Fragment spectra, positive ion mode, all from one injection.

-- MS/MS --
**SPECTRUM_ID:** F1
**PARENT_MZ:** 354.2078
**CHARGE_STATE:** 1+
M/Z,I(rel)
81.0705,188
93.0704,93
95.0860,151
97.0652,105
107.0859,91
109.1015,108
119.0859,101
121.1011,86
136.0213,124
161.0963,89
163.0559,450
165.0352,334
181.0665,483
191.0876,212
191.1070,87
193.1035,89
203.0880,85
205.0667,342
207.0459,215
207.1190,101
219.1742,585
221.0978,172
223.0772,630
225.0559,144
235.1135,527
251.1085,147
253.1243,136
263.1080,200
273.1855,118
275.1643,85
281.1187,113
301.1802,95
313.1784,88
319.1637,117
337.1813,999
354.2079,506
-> Mass differences fit NH3 to 337.1813. Low-mass fragments fit 119.0859 C9H11+, 109.1015 C8H13+, 107.0859 C8H11+, 97.0652 C6H9O+, 95.0860 C7H11+, 93.0704 C7H9+, 81.0705 C6H9+. tR 528 s.

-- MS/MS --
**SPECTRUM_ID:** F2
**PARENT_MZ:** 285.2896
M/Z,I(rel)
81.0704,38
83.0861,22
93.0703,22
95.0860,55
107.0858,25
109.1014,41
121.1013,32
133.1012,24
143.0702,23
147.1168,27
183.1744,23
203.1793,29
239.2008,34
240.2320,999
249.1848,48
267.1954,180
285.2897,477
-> Likely N-[3-(Dimethylamino)propyl]dodecanamide, CCCCCCCCCCCC(=O)NCCCN(C)C or a close isomer (C17H36N2O, [M+H]+). Confidence 0.73. tR 529 s.
Peak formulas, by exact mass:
- m/z 95.0860 C7H11+
- m/z 109.1014 C8H13+
- m/z 240.2320 C15H30NO+ loss of C2H7N
- m/z 285.2897 precursor
Possible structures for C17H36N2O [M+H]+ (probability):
- N-[3-(Dimethylamino)propyl]dodecanamide, CCCCCCCCCCCC(=O)NCCCN(C)C, p=0.73
- none of these, p=0.27

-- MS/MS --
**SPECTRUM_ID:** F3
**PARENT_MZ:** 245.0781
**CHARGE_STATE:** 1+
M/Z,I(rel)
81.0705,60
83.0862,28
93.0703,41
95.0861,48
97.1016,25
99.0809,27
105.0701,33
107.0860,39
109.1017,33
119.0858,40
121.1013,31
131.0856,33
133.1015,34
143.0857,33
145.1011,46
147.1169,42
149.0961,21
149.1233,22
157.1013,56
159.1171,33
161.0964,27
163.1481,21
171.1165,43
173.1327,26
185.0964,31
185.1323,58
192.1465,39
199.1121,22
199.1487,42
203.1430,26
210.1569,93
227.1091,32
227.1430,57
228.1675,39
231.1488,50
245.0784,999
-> Ion formula probably C12H14NaO4+. This scan alone may not settle the call. tR 533 s.

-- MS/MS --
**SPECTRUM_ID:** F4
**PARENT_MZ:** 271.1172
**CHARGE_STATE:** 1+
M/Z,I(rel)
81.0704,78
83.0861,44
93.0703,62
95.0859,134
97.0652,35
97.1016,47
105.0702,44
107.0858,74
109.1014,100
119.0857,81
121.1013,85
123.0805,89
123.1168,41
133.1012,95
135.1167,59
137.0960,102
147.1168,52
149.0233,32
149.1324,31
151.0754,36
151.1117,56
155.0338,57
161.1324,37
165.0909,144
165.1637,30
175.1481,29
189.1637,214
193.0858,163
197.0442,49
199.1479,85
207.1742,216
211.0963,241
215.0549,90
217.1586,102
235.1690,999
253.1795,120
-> Mass differences fit C2H4O2 to 211.0963, C6H8O6 to 95.0859. Low-mass fragments fit 151.1117 C10H15O+, 137.0960 C9H13O+, 135.1167 C10H15+, 119.0857 C9H11+, 109.1014 C8H13+, 107.0858 C8H11+, 95.0859 C7H11+, 93.0703 C7H9+, 81.0704 C6H9+. tR 534 s.

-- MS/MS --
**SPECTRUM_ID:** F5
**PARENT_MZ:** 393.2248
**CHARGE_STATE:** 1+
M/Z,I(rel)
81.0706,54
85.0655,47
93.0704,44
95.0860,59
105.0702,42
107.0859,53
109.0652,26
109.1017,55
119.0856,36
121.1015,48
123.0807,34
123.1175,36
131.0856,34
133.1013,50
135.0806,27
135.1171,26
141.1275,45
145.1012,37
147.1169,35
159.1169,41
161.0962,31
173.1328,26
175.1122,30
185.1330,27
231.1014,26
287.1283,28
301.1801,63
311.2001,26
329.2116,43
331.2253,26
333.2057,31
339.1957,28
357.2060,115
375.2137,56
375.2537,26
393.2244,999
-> Ion formula probably C20H34NaO6+. This scan alone may not settle the call. Confidence 0.76. tR 544 s.
Peak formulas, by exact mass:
- m/z 81.0706 C6H9+
- m/z 85.0655 C5H9O+
- m/z 93.0704 C7H9+
- m/z 95.0860 C7H11+
- m/z 105.0702 C8H9+
- m/z 107.0859 C8H11+
- m/z 109.0652 C7H9O+
- m/z 109.1017 C8H13+
- m/z 119.0856 C9H11+
- m/z 123.1175 C9H15+
- m/z 131.0856 C10H11+
- m/z 135.0806 C9H11O+
- m/z 135.1171 C10H15+
- m/z 141.1275 C9H17O+
- m/z 145.1012 C11H13+
- m/z 147.1169 C11H15+
- m/z 159.1169 C12H15+
- m/z 161.0962 C11H13O+
- m/z 173.1328 C13H17+
- m/z 175.1122 C12H15O+
- m/z 185.1330 C14H17+
- m/z 301.1801 C19H25O3+ loss of CH9NaO3
- m/z 331.2253 C19H32NaO3+ loss of CH2O3
- m/z 333.2057 C20H29O4+ loss of H5NaO2
- m/z 393.2244 precursor

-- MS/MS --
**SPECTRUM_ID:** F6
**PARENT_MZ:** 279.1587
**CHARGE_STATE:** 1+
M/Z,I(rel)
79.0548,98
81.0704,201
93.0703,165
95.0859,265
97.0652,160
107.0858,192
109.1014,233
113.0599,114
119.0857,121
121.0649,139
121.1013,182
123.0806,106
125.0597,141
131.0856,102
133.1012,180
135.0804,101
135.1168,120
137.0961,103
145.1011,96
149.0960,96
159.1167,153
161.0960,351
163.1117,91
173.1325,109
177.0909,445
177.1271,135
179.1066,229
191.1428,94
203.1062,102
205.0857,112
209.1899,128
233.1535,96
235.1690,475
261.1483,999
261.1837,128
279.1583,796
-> C16H23O4+; most likely C16H22O4 as [M+H]+. No structure assigned. Confidence 0.85. tR 548 s.
Peak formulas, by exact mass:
- m/z 79.0548 C6H7+
- m/z 81.0704 C6H9+
- m/z 93.0703 C7H9+
- m/z 95.0859 C7H11+
- m/z 97.0652 C6H9O+
- m/z 107.0858 C8H11+
- m/z 109.1014 C8H13+
- m/z 113.0599 C6H9O2+
- m/z 119.0857 C9H11+
- m/z 121.0649 C8H9O+
- m/z 125.0597 C7H9O2+
- m/z 131.0856 C10H11+
- m/z 135.0804 C9H11O+
- m/z 135.1168 C10H15+
- m/z 137.0961 C9H13O+
- m/z 145.1011 C11H13+
- m/z 149.0960 C10H13O+
- m/z 159.1167 C12H15+
- m/z 161.0960 C11H13O+
- m/z 163.1117 C11H15O+
- m/z 173.1325 C13H17+
- m/z 177.0909 C11H13O2+
- m/z 177.1271 C12H17O+
- m/z 179.1066 C11H15O2+
- m/z 191.1428 C13H19O+ loss of C3H4O3
- m/z 203.1062 C13H15O2+ loss of C3H8O2
- m/z 205.0857 C12H13O3+ loss of C4H10O
- m/z 233.1535 C15H21O2+ loss of CH2O2
- m/z 235.1690 C15H23O2+ loss of CO2
- m/z 261.1483 C16H21O3+ loss of H2O
- m/z 279.1583 precursor

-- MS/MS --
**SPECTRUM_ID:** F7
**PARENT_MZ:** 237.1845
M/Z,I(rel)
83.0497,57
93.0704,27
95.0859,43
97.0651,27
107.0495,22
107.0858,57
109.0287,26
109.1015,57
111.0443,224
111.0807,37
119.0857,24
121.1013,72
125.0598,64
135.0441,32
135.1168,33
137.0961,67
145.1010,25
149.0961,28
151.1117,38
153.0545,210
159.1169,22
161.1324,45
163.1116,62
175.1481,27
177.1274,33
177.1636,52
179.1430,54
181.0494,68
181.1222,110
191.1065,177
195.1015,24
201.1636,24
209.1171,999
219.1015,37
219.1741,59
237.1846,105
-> C15H25O2+; most likely C15H24O2 as [M+H]+. No structure assigned. Some main peaks are unassigned, so the spectrum may be mixed. tR 554 s.

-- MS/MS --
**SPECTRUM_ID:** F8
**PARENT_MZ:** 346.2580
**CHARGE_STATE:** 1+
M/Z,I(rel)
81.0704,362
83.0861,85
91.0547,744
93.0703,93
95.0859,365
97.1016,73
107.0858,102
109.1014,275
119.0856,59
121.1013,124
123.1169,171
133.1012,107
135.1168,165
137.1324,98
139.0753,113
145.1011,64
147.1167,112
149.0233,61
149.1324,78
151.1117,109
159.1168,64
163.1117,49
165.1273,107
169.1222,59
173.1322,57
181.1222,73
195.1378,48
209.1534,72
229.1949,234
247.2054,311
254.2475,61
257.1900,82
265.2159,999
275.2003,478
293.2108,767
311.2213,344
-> C18H36NO5+; most likely C18H32O5 as [M+NH4]+. No structure assigned. Confidence 0.89. tR 554 s.
Peak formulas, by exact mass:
- m/z 81.0704 C6H9+
- m/z 83.0861 C6H11+
- m/z 91.0547 C7H7+
- m/z 93.0703 C7H9+
- m/z 95.0859 C7H11+
- m/z 97.1016 C7H13+
- m/z 107.0858 C8H11+
- m/z 109.1014 C8H13+
- m/z 119.0856 C9H11+
- m/z 123.1169 C9H15+
- m/z 135.1168 C10H15+
- m/z 137.1324 C10H17+
- m/z 139.0753 C8H11O2+
- m/z 145.1011 C11H13+
- m/z 147.1167 C11H15+
- m/z 149.1324 C11H17+
- m/z 151.1117 C10H15O+
- m/z 159.1168 C12H15+
- m/z 163.1117 C11H15O+
- m/z 165.1273 C11H17O+
- m/z 169.1222 C10H17O2+
- m/z 173.1322 C13H17+
- m/z 181.1222 C11H17O2+
- m/z 229.1949 C17H25+
- m/z 247.2054 C17H27O+ loss of CH9NO4
- m/z 254.2475 C16H32NO+ loss of C2H4O4
- m/z 257.1900 C18H25O+ loss of H11NO4
- m/z 265.2159 C17H29O2+ loss of CH7NO3
- m/z 275.2003 C18H27O2+ loss of H9NO3
- m/z 293.2108 C18H29O3+ loss of 2 H2O + NH3

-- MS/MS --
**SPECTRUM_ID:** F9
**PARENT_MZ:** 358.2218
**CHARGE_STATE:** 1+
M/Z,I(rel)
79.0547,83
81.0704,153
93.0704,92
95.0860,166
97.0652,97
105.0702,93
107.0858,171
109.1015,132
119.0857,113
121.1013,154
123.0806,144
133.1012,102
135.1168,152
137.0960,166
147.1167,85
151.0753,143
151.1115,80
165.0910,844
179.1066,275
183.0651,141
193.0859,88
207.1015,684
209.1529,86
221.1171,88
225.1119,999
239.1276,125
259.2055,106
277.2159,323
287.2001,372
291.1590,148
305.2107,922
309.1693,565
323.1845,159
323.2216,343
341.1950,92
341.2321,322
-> C18H32NO6+; most likely C18H28O6 as [M+NH4]+. No structure assigned. Confidence 0.82. tR 558 s.
Peak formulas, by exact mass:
- m/z 79.0547 C6H7+
- m/z 81.0704 C6H9+
- m/z 93.0704 C7H9+
- m/z 95.0860 C7H11+
- m/z 97.0652 C6H9O+
- m/z 105.0702 C8H9+
- m/z 107.0858 C8H11+
- m/z 109.1015 C8H13+
- m/z 119.0857 C9H11+
- m/z 135.1168 C10H15+
- m/z 137.0960 C9H13O+
- m/z 147.1167 C11H15+
- m/z 151.0753 C9H11O2+
- m/z 151.1115 C10H15O+
- m/z 165.0910 C10H13O2+
- m/z 179.1066 C11H15O2+
- m/z 183.0651 C9H11O4+
- m/z 193.0859 C11H13O3+
- m/z 225.1119 C12H17O4+
- m/z 239.1276 C13H19O4+
- m/z 291.1590 C17H23O4+ loss of CH9NO2
- m/z 309.1693 C17H25O5+ loss of CH7NO

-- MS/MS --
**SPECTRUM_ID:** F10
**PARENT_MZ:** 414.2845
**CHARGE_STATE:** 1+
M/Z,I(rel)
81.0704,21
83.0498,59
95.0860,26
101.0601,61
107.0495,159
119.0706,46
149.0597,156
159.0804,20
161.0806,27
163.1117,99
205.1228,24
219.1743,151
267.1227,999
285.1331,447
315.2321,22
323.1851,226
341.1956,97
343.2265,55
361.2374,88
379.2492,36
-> Ion formula C22H40NO6+; adduct and structure open. Some main peaks are unassigned, so the spectrum may be mixed. tR 560 s.

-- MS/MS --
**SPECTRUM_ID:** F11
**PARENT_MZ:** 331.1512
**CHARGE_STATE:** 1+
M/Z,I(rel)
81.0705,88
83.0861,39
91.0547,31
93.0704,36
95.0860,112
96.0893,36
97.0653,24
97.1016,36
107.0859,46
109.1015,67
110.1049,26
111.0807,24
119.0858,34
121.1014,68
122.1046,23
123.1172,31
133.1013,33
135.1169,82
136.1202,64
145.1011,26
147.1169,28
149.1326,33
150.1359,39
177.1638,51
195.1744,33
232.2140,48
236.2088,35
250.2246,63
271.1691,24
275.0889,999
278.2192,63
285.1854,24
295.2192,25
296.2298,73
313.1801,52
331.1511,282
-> C17H24NaO5+; most likely C17H24O5 as [M+Na]+. No structure assigned. Confidence 0.82. tR 572 s.
Peak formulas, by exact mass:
- m/z 81.0705 C6H9+
- m/z 95.0860 C7H11+
- m/z 107.0859 C8H11+
- m/z 109.1015 C8H13+
- m/z 135.1169 C10H15+
- m/z 177.1638 C13H21+
- m/z 275.0889 C13H16NaO5+ loss of C4H8
- m/z 331.1511 precursor

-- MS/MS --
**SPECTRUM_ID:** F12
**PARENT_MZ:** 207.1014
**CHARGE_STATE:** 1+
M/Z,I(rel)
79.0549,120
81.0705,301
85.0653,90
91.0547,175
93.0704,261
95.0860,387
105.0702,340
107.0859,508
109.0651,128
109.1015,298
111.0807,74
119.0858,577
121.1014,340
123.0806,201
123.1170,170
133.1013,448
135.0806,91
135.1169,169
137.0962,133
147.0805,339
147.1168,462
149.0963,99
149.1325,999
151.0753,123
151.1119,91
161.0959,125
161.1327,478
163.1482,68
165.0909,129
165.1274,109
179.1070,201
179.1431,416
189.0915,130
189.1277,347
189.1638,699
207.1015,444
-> Ion formula C12H15O3+; adduct and structure open. Confidence 1.00. tR 572 s.
Peak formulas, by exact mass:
- m/z 79.0549 C6H7+
- m/z 81.0705 C6H9+
- m/z 85.0653 C5H9O+
- m/z 91.0547 C7H7+
- m/z 93.0704 C7H9+
- m/z 95.0860 C7H11+
- m/z 105.0702 C8H9+
- m/z 107.0859 C8H11+
- m/z 109.0651 C7H9O+ loss of C5H6O2
- m/z 109.1015 C8H13+ loss of C4H2O3
- m/z 111.0807 C7H11O+ loss of C5H4O2
- m/z 119.0858 C9H11+ loss of C3H4O3
- m/z 123.1170 C9H15+ loss of C3O3
- m/z 135.0806 C9H11O+ loss of C3H4O2
- m/z 135.1169 C10H15+ loss of C2O3
- m/z 137.0962 C9H13O+ loss of C3H2O2
- m/z 147.0805 C10H11O+ loss of C2H4O2
- m/z 149.0963 C10H13O+ loss of C2H2O2
- m/z 151.0753 C9H11O2+ loss of C3H4O
- m/z 151.1119 C10H15O+ loss of C2O2
- m/z 161.0959 C11H13O+ loss of CH2O2
- m/z 165.0909 C10H13O2+ loss of C2H2O
- m/z 179.1070 C11H15O2+ loss of CO
- m/z 189.0915 C12H13O2+ loss of H2O
- m/z 207.1015 precursor

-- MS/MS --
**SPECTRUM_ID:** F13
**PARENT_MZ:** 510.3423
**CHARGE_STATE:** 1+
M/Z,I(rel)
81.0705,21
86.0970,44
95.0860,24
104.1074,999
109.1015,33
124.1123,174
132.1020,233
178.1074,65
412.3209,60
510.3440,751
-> Likely LDGCC 18:4, CCC=CCC=CCC=CCC=CCCCCC(=O)OCC(O)COC(OCC[N+](C)(C)C)C(=O)[O-] or a close isomer (C28H47NO7, [M+H]+). Confidence 0.75. tR 579 s.
Peak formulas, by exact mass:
- m/z 86.0970 C5H12N+
- m/z 104.1074 C5H14NO+
- m/z 124.1123 C8H14N+
- m/z 132.1020 C6H14NO2+
- m/z 178.1074 C7H16NO4+
- m/z 412.3209 C27H42NO2+ loss of CH6O5
- m/z 510.3440 precursor

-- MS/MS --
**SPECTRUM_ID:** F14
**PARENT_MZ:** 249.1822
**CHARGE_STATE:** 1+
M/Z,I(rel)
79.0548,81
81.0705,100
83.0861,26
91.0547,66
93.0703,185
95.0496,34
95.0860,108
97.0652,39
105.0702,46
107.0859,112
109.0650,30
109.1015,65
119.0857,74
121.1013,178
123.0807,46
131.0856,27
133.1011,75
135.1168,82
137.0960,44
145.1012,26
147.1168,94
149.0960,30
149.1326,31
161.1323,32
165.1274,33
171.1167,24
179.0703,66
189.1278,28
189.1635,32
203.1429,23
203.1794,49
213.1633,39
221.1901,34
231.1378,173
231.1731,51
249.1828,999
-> Ion formula probably C14H26NaO2+. Confidence 0.75. tR 582 s.
Peak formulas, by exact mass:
- m/z 79.0548 C6H7+
- m/z 81.0705 C6H9+
- m/z 83.0861 C6H11+
- m/z 91.0547 C7H7+
- m/z 93.0703 C7H9+
- m/z 95.0496 C6H7O+
- m/z 95.0860 C7H11+
- m/z 97.0652 C6H9O+
- m/z 105.0702 C8H9+
- m/z 107.0859 C8H11+
- m/z 109.0650 C7H9O+
- m/z 109.1015 C8H13+
- m/z 119.0857 C9H11+
- m/z 135.1168 C10H15+
- m/z 137.0960 C9H13O+
- m/z 147.1168 C11H15+
- m/z 149.1326 C11H17+
- m/z 161.1323 C12H17+ loss of C2H9NaO2
- m/z 165.1274 C11H17O+ loss of C3H9NaO
- m/z 189.1635 C14H21+ loss of H5NaO2
- m/z 231.1731 C14H24NaO+ loss of H2O
- m/z 249.1828 precursor

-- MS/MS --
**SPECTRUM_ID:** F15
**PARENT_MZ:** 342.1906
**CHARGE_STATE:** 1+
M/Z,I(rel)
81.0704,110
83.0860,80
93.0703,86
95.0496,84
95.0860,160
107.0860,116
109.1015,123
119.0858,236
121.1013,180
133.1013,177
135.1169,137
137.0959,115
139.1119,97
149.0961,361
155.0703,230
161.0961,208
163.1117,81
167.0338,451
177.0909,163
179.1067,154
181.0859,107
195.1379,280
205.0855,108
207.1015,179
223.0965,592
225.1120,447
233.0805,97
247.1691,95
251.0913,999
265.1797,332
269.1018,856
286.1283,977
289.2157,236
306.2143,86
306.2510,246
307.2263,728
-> Ion formula C17H28NO6+; adduct and structure open. This scan alone may not settle the call. Confidence 0.95. tR 582 s.
Peak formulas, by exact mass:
- m/z 81.0704 C6H9+
- m/z 83.0860 C6H11+
- m/z 93.0703 C7H9+
- m/z 95.0496 C6H7O+
- m/z 95.0860 C7H11+
- m/z 107.0860 C8H11+
- m/z 109.1015 C8H13+
- m/z 119.0858 C9H11+
- m/z 135.1169 C10H15+
- m/z 137.0959 C9H13O+
- m/z 139.1119 C9H15O+
- m/z 149.0961 C10H13O+
- m/z 155.0703 C8H11O3+
- m/z 161.0961 C11H13O+
- m/z 163.1117 C11H15O+
- m/z 167.0338 C8H7O4+
- m/z 177.0909 C11H13O2+
- m/z 179.1067 C11H15O2+
- m/z 181.0859 C10H13O3+
- m/z 195.1379 C12H19O2+
- m/z 207.1015 C12H15O3+
- m/z 223.0965 C12H15O4+
- m/z 225.1120 C12H17O4+
- m/z 247.1691 C16H23O2+ loss of CH5NO4
- m/z 265.1797 C16H25O3+ loss of CH3NO3
- m/z 269.1018 C13H17O6+ loss of C4H11N
- m/z 286.1283 C13H20NO6+ loss of C4H8

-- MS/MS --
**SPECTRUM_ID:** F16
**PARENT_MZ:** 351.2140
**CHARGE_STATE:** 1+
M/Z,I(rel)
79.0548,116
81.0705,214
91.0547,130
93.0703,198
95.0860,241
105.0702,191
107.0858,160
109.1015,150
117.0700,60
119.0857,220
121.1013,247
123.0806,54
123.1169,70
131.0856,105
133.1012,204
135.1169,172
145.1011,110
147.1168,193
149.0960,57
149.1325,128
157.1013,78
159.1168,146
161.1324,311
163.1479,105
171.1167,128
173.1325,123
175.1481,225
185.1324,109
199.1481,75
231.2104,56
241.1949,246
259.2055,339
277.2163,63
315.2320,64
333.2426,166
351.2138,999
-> C18H32NaO5+; most likely C18H32O5 as [M+Na]+. No structure assigned. This ion alone may not settle the call. Confidence 0.71. tR 585 s.
Peak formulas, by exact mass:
- m/z 79.0548 C6H7+
- m/z 81.0705 C6H9+
- m/z 91.0547 C7H7+
- m/z 93.0703 C7H9+
- m/z 95.0860 C7H11+
- m/z 105.0702 C8H9+
- m/z 107.0858 C8H11+
- m/z 109.1015 C8H13+
- m/z 117.0700 C9H9+
- m/z 119.0857 C9H11+
- m/z 123.1169 C9H15+
- m/z 131.0856 C10H11+
- m/z 135.1169 C10H15+
- m/z 145.1011 C11H13+
- m/z 147.1168 C11H15+
- m/z 149.0960 C10H13O+
- m/z 149.1325 C11H17+
- m/z 157.1013 C12H13+
- m/z 159.1168 C12H15+
- m/z 161.1324 C12H17+
- m/z 163.1479 C12H19+
- m/z 171.1167 C13H15+
- m/z 173.1325 C13H17+
- m/z 175.1481 C13H19+
- m/z 185.1324 C14H17+
- m/z 199.1481 C15H19+
- m/z 231.2104 C17H27+
- m/z 259.2055 C18H27O+ loss of H5NaO4
- m/z 277.2163 C18H29O2+ loss of H3NaO3
- m/z 351.2138 precursor

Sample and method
Source given for the study: environmental samples
Mass spectrometer: Q Exactive
Material: seawater extracted on PPL resin
Dose: 10 ng
Time: 20 h
Treatment: xenobiotic mix spike
Setting: coastal seawater pier
Storage ph: 7
Study: Ocean Xenobiotoc PPL Extraction Efficiency Experiment
